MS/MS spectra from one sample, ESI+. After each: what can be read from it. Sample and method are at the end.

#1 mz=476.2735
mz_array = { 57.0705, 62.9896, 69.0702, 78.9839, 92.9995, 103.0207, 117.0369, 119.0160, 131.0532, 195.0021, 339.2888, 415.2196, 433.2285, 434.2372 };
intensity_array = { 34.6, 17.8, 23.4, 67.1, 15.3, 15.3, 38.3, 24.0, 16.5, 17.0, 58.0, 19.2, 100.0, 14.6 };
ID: Composition C21H44NNaO7P+; not identified further. Retention 17.5 min.

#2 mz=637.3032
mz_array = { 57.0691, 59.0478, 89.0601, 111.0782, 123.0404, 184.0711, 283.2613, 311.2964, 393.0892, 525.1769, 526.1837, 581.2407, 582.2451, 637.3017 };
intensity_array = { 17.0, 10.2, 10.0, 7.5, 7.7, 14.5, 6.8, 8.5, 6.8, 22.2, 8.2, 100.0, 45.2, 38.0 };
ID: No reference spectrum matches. Formula candidates: C27H50NaO15+, score 0.09. Losses from the precursor: C4H8 to 581.2407. Fragments with one fitting formula: 89.0601 C4H9O2+, 57.0691 C4H9+. Retention 17.5 min.

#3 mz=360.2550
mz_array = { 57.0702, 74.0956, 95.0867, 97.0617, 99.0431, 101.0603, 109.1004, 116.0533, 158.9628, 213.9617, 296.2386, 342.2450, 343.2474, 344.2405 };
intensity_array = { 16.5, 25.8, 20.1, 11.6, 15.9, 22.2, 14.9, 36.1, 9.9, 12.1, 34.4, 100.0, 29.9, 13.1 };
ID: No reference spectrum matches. Formula candidates: C19H38NO3S+, score 0.55. Top candidate: [M+H]+ of C19H37NO3S. Under C19H38NO3S+: main product ions: 342.2450 C19H36NO2S+, 296.2386 C18H34NS+, 116.0533 C5H10NS+, 109.1004 C8H13+, 101.0603 C5H9O2+, 99.0431 C5H7O2+, 95.0867 C7H11+, 74.0956 C4H12N+, 57.0702 C4H9+. Losses from the precursor: H2O to 342.2450, CH2O2 + H2O to 296.2386. Retention 17.5 min.

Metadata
Source given for the study: Homo sapiens
MS platform: 6545 Q-TOF LC/MS
Project: Metabolomics Workbench ST001610 - GNPS Control (DMSO 0.1%; v/v) and 10 uM DRB18 treated A549 lung cancer cells in vitro for 48 hours
Keywords: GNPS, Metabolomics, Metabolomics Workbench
